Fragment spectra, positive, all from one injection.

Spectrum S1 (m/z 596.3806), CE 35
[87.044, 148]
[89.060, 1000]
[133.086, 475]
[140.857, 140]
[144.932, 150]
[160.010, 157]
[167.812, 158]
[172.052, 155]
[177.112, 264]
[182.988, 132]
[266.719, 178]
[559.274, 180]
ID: Ion formula probably C32H54NO9+. This spectrum alone may not be enough to confirm it. The spectrum may be mixed. tR 0.0 min.
Annotated peaks: m/z 87.044 C4H7O2+; m/z 160.010 CH6NO8+; m/z 172.052 C11H8O2+•
Candidates for C32H53NO9 [M+H]+, with the chance of each: 0.08 CC(=O)NC1C(OC2CC3C4CCC(C(C)CCC(=O)O)C4(C)CCC3C3(C)CCC(O)CC23)OC(CO)C(O)C1O; 0.06 CC(=O)NC1C(OC2CCC3(C)C(C2)CC(O)C2C3CCC3(C)C(C(C)CCC(=O)O)CCC23)OC(CO)C(O)C1O; 0.04 CC(=O)NC1C(OC2CC3CC(O)CCC3(C)C3CCC4(C)C(C(C)CCC(=O)O)CCC4C23)OC(CO)C(O)C1O; 0.04 CC(=O)NC1C(OC2CCC3(C)C(CCC4C3CC(O)C3(C)C(C(C)CCC(=O)O)CCC43)C2)OC(CO)C(O)C1O; 0.03 CC(=O)NC1C(OC2CCC3(C)C(C2)C(O)CC2C4CCC(C(C)CCC(=O)O)C4(C)CCC23)OC(CO)C(O)C1O; 0.75 none of these

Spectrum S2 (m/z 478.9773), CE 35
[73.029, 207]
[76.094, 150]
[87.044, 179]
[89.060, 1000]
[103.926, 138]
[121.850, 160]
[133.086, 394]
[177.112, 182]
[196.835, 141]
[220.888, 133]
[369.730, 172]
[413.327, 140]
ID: Low-mass fragments fit 89.060 C4H9O2+, 87.044 C4H7O2+, 73.029 C3H5O2+. No formula scored well. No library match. tR 0.0 min.

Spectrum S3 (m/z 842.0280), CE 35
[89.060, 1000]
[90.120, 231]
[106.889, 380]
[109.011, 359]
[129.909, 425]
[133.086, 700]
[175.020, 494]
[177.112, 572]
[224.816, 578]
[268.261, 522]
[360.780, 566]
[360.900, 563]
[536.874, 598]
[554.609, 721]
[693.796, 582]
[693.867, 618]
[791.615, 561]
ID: Low-mass fragments fit 89.060 C4H9O2+. No formula scored well. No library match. The spectrum may be mixed. tR 0.1 min.

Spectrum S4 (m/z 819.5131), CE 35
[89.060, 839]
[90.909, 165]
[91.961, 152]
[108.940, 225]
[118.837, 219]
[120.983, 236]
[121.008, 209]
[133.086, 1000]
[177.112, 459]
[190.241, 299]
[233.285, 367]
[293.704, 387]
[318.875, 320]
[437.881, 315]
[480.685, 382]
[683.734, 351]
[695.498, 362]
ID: Low-mass fragments fit 89.060 C4H9O2+. No formula scored well. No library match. tR 0.1 min.

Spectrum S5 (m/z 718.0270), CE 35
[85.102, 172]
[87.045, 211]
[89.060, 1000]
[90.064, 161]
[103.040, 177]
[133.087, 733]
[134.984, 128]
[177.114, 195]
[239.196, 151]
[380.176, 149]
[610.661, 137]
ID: Low-mass fragments fit 103.040 C4H7O3+, 89.060 C4H9O2+, 87.045 C4H7O2+, 85.102 C6H13+. No formula scored well. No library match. The spectrum may be mixed. tR 0.1 min.

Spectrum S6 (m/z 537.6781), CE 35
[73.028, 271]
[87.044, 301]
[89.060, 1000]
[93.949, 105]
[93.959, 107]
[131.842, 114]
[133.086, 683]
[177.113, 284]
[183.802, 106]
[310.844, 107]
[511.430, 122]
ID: Low-mass fragments fit 89.060 C4H9O2+, 87.044 C4H7O2+, 73.028 C3H5O2+. No formula scored well. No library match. The spectrum may be mixed. tR 0.2 min.

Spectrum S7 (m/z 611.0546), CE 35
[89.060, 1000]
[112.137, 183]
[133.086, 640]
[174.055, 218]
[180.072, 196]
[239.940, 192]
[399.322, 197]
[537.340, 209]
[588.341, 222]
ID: Low-mass fragments fit 89.060 C4H9O2+. No formula scored well. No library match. The spectrum may be mixed. tR 0.2 min.

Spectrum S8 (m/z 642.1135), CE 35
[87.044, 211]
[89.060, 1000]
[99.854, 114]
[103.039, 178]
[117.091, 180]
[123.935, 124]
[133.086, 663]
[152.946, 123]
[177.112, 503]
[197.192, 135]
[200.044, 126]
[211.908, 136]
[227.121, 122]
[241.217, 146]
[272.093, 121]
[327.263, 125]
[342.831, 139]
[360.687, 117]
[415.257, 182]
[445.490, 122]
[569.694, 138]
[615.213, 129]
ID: Low-mass fragments fit 117.091 C6H13O2+, 103.039 C4H7O3+, 89.060 C4H9O2+, 87.044 C4H7O2+. No formula scored well. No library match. The spectrum may be mixed. tR 0.2 min.

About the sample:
Species: Homo sapiens
Mass spectrometer: Obitrap ID-X Tribrid
Study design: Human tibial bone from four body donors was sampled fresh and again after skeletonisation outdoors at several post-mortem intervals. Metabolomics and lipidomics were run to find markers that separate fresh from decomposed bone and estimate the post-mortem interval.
Sample metadata: decomposition stage: Fresh; method: reversed-phase C18, positive ESI, lipidomics; time: 2-10 days (fresh, pre-placement); material: tibial bone; clinical group: deceased body donor
Title: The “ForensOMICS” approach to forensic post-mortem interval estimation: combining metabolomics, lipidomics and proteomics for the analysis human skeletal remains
